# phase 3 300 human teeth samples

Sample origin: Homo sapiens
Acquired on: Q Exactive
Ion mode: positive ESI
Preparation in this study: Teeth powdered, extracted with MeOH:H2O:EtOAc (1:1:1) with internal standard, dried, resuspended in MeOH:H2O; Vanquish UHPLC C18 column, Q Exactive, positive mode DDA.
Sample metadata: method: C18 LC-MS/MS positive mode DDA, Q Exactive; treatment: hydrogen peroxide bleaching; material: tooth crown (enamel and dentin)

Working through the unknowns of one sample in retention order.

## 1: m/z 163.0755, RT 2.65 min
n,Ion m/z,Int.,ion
1,57.070,8,
2,58.029,5,
3,89.060,10,
4,96.044,6,
5,105.034,100,C7H5O+
6,120.081,5,
7,121.076,7,
8,131.050,69,C9H7O+
9,132.053,8,
10,135.055,9,
11,135.091,5,
12,145.101,8,
13,146.060,7,
14,163.075,29,C10H11O2+ (precursor)
ID: C10H11O2+; most likely C10H10O2 as [M+H]+. No structure assigned. A better scan would help confirm this. Confidence 0.77.
Candidates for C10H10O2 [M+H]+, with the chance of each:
- 2-Methoxy-4-allylidene-2,5-cyclohexadiene-1-one, C=CC=C1C=CC(=O)C(OC)=C1: 12%
- (5-ethenyl-6-methoxycyclohexa-2,4-dien-1-ylidene)methanone, C=CC1=CC=CC(=C=O)C1OC: 3%
- not listed: 85%

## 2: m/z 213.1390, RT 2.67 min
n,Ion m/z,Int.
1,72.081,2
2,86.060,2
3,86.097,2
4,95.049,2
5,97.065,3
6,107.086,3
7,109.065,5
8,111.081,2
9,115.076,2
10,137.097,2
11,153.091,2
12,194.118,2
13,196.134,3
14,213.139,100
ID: The ion is C14H17N2+. A better scan would help confirm this.

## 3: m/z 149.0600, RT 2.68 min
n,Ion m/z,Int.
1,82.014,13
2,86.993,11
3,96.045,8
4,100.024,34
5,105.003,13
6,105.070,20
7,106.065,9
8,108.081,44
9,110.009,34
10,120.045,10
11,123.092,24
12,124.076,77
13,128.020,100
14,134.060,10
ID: The ion is C9H9O2+. A better scan would help confirm this. Some main peaks are unassigned, so the spectrum may be mixed.

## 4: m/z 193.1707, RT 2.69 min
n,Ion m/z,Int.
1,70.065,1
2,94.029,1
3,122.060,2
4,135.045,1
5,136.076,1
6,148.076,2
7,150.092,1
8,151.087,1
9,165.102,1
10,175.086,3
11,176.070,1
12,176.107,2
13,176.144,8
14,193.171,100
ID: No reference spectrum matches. No confident formula. Losses from the precursor: NH3 to 176.144. Low-mass fragments fit 70.065 C4H8N+.

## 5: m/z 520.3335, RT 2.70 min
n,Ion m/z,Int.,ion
1,70.065,71,
2,72.081,12,
3,84.045,22,
4,86.060,13,
5,86.097,34,
6,89.060,100,C4H9O2+
7,101.071,57,
8,120.081,41,
9,132.102,14,
10,133.086,55,C6H13O3+
11,136.076,39,
12,177.102,70,
13,193.098,24,
14,299.172,20,
ID: Best ion formula, uncertain: C22H50NO12+. Confidence 0.79.

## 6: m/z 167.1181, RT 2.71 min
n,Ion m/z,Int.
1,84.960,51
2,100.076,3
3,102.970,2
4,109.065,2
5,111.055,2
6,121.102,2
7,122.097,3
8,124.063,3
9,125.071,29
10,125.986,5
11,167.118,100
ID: The ion is C9H15N2O+.

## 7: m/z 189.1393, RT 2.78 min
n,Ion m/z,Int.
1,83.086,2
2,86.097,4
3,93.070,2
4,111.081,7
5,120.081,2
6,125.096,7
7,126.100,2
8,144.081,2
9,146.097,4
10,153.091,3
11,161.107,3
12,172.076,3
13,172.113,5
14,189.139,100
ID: Best ion formula, uncertain: C12H17N2+. A better scan would help confirm this.

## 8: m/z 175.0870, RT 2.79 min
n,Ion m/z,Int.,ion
1,80.050,100,C5H6N+
2,82.065,12,C5H8N+
3,91.054,11,C7H7+
4,94.065,12,C6H8N+
5,109.076,10,C6H9N2+
6,120.081,13,C8H10N+
7,132.081,26,C9H10N+
8,134.097,24,
9,135.092,13,
10,136.076,10,C8H10NO+
11,149.108,70,
12,150.092,30,
13,159.117,10,
14,160.076,33,
ID: Best ion formula, uncertain: C10H11N2O+. Confidence 0.88.

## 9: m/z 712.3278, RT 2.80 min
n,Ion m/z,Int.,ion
1,60.045,5,C2H6NO+
2,70.066,13,C4H8N+
3,86.060,4,C4H8NO+
4,86.097,6,C5H12N+
5,136.076,100,C8H10NO+
6,193.098,9,C10H13N2O2+
7,205.098,5,C11H13N2O2+
8,221.092,4,C11H13N2O3+
9,223.108,10,C11H15N2O3+
10,312.156,4,C14H22N3O5+
11,429.214,4,C22H29N4O5+
ID: C34H46N7O10+; most likely C34H45N7O10 as [M+H]+. No structure assigned. Confidence 0.85.
Candidates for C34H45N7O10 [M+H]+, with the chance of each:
- CC(C)CC(NC(=O)C1CCC(=O)N1)C(=O)NC(CO)C(=O)NC(Cc1ccc(O)cc1)C(=O)NCC(=O)NC(Cc1ccc(O)cc1)C(N)=O (in silico): 11%
- CCC(C)C(NC(=O)C1CCC(=O)N1)C(=O)NC(CO)C(=O)NC(Cc1ccc(O)cc1)C(=O)NCC(=O)NC(Cc1ccc(O)cc1)C(N)=O (in silico): 3%
- not listed: 86%

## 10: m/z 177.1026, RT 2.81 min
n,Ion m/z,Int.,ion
1,70.066,47,C4H8N+
2,82.065,53,C5H8N+
3,94.065,31,C6H8N+
4,98.060,33,C5H8NO+
5,105.034,37,C7H5O+
6,112.076,62,C6H10NO+
7,120.081,100,C8H10N+
8,134.097,62,C9H12N+
9,137.096,50,C9H13O+
10,137.108,71,
11,148.076,72,C9H10NO+
12,151.124,50,
13,162.091,71,
14,162.128,68,
ID: Best ion formula, uncertain: C10H13N2O+. Confidence 0.67.
Candidates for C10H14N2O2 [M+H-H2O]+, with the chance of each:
- O=C1C2CCCN2C(=O)C2CCCN12: 14%
- not listed: 86%

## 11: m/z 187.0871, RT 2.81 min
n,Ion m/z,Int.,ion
1,69.045,3,C3H5N2+
2,81.045,6,C4H5N2+
3,81.070,6,
4,88.076,3,
5,109.040,54,C5H5N2O+
6,109.065,17,C7H9O+
7,111.081,6,
8,123.081,8,
9,125.096,4,
10,127.051,4,
11,127.076,6,
12,131.049,3,C9H7O+
13,153.091,4,
14,187.087,100,C11H11N2O+ (precursor)
ID: C11H11N2O+; most likely C11H10N2O as [M+H]+. No structure assigned. Confidence 0.76.

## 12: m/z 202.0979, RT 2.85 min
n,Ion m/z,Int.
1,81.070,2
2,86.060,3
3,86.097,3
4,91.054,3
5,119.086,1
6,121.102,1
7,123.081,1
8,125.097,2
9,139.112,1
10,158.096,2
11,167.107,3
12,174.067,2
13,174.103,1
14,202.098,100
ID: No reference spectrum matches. No confident formula. Losses from the precursor: CO to 174.103, C2H4 to 174.067. Low-mass fragments fit 174.103 C10H12N3+, 158.096 C11H12N+, 139.112 C9H15O+, 125.097 C8H13O+, 123.081 C8H11O+, 121.102 C9H13+, 119.086 C9H11+, 91.054 C7H7+, 86.097 C5H12N+, 86.060 C4H8NO+, 81.070 C6H9+. Commonly read as 91.054 (benzyl or tropylium), 86.097 (leucine or isoleucine immonium), though other structures fit.

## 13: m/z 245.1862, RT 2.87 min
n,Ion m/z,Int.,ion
1,86.097,100,C5H12N+
2,101.060,5,C5H9O2+
3,109.065,24,C7H9O+
4,121.102,4,C9H13+
5,123.081,9,C8H11O+
6,132.102,5,C6H14NO2+
7,167.107,5,C10H15O2+
8,169.086,33,
9,193.122,4,
ID: Tentatively Leucylleucine, CC(C)CC(N)C(=O)NC(CC(C)C)C(=O)O or a related isomer (C12H24N2O3, [M+H]+). Likely class: Carboxylic acids and derivatives. Confidence 0.66.

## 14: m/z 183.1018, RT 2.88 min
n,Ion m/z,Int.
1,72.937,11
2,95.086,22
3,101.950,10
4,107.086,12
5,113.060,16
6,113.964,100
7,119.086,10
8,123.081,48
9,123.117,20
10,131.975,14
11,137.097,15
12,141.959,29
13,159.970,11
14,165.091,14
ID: C10H15O3+; most likely C10H14O3 as [M+H]+. No structure assigned.

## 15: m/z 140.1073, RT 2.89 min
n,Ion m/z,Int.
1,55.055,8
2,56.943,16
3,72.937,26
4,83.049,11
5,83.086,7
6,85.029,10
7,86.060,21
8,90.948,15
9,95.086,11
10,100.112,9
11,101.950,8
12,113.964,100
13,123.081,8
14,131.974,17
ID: Best ion formula, uncertain: C8H14NO+. Some main peaks are unassigned, so the spectrum may be mixed.

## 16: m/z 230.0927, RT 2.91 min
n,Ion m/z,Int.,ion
1,70.065,3,C4H8N+
2,81.070,3,C6H9+
3,100.076,6,
4,107.061,3,C6H7N2+
5,107.086,3,
6,109.065,16,C7H9O+
7,111.081,3,
8,123.081,5,
9,135.081,4,C9H11O+
10,169.087,4,
11,174.103,7,C10H12N3+
12,200.108,3,
13,202.098,5,C11H12N3O+
14,230.093,100,C12H12N3O2+ (precursor)
ID: Best ion formula, uncertain: C12H12N3O2+. Confidence 0.52.

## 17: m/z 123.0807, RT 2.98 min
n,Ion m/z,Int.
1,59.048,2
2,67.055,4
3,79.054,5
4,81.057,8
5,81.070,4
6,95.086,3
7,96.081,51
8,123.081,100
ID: C8H11O+; most likely C8H10O as [M+H]+. No structure assigned.

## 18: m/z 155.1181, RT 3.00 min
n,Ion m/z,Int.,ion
1,67.055,3,C5H7+
2,69.070,2,C5H9+
3,71.086,2,C5H11+
4,81.070,2,C6H9+
5,85.040,11,C3H5N2O+
6,95.086,8,C7H11+
7,97.065,4,C6H9O+
8,98.060,3,C5H8NO+
9,99.055,4,C4H7N2O+
10,109.065,2,C7H9O+
11,109.101,10,
12,112.076,2,C6H10NO+
13,137.097,3,
14,155.118,100,C8H15N2O+ (precursor)
ID: C8H15N2O+; most likely C8H14N2O as [M+H]+. No structure assigned. Confidence 0.87.
Candidates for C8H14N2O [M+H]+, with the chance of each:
- 4-pentyl-1,3-dihydroimidazol-2-one, CCCCCc1c[nH]c(=O)[nH]1: 13%
- not listed: 87%

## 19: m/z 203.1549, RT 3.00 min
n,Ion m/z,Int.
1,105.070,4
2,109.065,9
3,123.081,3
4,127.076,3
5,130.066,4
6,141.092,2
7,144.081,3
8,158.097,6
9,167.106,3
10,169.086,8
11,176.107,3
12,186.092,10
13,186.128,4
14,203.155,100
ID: Best ion formula, uncertain: C13H19N2+. A better scan would help confirm this.

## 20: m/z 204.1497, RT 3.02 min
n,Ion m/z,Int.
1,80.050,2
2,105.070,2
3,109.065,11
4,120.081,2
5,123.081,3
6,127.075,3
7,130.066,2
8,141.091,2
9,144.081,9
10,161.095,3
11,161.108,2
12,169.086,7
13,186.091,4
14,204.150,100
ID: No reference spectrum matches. No confident formula. Low-mass fragments fit 161.108 C10H13N2+, 144.081 C10H10N+, 130.066 C9H8N+, 120.081 C8H10N+, 105.070 C8H9+, 80.050 C5H6N+. Commonly read as 130.066 (indole methylene), 120.081 (phenylalanine immonium), though other structures fit.

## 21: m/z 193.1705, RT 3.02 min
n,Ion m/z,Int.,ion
1,70.065,5,C4H8N+
2,72.081,5,C4H10N+
3,94.065,3,C6H8N+
4,120.081,5,C8H10N+
5,134.097,4,C9H12N+
6,135.081,4,
7,148.112,5,C10H14N+
8,150.128,7,C10H16N+
9,165.139,4,C10H17N2+
10,166.123,4,
11,176.107,4,
12,176.144,46,C12H18N+
13,177.147,4,
14,193.171,100,C12H21N2+ (precursor)
ID: C12H21N2+; most likely C12H20N2 as [M+H]+. No structure assigned. Confidence 0.75.

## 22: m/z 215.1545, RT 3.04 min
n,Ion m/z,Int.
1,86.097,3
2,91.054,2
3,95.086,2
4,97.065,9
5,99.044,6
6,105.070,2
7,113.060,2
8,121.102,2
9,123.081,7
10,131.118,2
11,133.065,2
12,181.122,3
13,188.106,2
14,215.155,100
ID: Best ion formula, uncertain: C14H19N2+. A better scan would help confirm this.

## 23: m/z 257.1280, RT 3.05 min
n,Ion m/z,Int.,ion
1,70.066,4,C4H8N+
2,86.097,3,C5H12N+
3,97.065,3,C6H9O+
4,101.060,5,C5H9O2+
5,123.081,6,C8H11O+
6,137.096,5,C9H13O+
7,149.060,3,C9H9O2+
8,161.071,6,C9H9N2O+
9,179.082,60,C9H11N2O2+
10,179.107,4,C11H15O2+
11,181.086,4,
12,197.128,6,
13,241.099,4,
14,257.129,100,C15H17N2O2+ (precursor)
ID: Best ion formula, uncertain: C15H17N2O2+. Confidence 0.78.

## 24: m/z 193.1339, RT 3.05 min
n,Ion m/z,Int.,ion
1,70.066,3,C4H8N+
2,94.065,3,C6H8N+
3,98.060,3,C5H8NO+
4,98.097,3,C6H12N+
5,120.081,3,C8H10N+
6,134.097,6,C9H12N+
7,135.081,4,C9H11O+
8,148.112,15,C10H14N+
9,151.087,3,C8H11N2O+
10,164.144,3,
11,165.139,7,C10H17N2+
12,176.108,5,C11H14NO+
13,176.144,12,
14,193.134,100,C11H17N2O+ (precursor)
ID: The ion is C11H17N2O+. A better scan would help confirm this. Confidence 0.95.

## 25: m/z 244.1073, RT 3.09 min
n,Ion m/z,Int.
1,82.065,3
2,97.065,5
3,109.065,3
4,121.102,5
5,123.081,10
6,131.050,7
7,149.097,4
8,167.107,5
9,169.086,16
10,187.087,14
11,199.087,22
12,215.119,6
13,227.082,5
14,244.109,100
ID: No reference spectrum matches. No confident formula. Losses from the precursor: NH3 to 227.082, CH3NO to 199.087. Low-mass fragments fit 169.086 C9H13O3+, 149.097 C10H13O+, 123.081 C8H11O+, 121.102 C9H13+, 109.065 C7H9O+, 97.065 C6H9O+, 82.065 C5H8N+.

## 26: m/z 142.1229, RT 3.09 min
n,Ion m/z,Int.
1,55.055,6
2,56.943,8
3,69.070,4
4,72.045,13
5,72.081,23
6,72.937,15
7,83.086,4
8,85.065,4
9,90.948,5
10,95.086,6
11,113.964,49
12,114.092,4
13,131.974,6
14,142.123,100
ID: C8H16NO+; most likely C8H15NO as [M+H]+. No structure assigned.

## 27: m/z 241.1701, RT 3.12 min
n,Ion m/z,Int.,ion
1,70.066,11,C4H8N+
2,72.081,3,C4H10N+
3,82.065,2,C5H8N+
4,97.065,2,
5,121.102,1,C9H13+
6,123.080,2,
7,137.097,1,
8,143.086,6,C11H11+
9,165.091,1,
10,170.097,3,C12H12N+
11,172.113,3,C12H14N+
12,224.144,2,C16H18N+
13,225.103,2,
14,241.170,100,C16H21N2+ (precursor)
ID: C16H21N2+; most likely C16H20N2 as [M+H]+. No structure assigned. Confidence 0.84.

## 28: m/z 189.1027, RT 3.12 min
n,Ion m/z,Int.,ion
1,70.065,38,C4H8N+
2,80.050,46,C5H6N+
3,94.065,74,C6H8N+
4,101.060,35,
5,105.070,27,C8H9+
6,105.963,49,
7,108.081,36,C7H10N+
8,120.081,53,C8H10N+
9,124.076,100,C7H10NO+
10,132.081,55,C9H10N+
11,146.096,77,C10H12N+
12,163.123,40,
13,164.107,45,
14,174.091,71,
ID: The ion is C11H13N2O+. A better scan would help confirm this. Confidence 0.95.

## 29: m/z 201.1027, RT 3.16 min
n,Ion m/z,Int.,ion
1,86.097,8,
2,99.056,7,C4H7N2O+
3,105.070,100,C8H9+
4,109.065,35,C7H9O+
5,123.081,9,C8H11O+
6,130.065,8,C9H8N+
7,141.091,9,
8,144.081,10,C10H10N+
9,158.097,28,C11H12N+
10,160.112,8,
11,167.108,7,
12,169.086,21,
13,186.092,10,
14,186.128,20,
ID: Best ion formula, uncertain: C12H13N2O+. A better scan would help confirm this. Confidence 0.82.
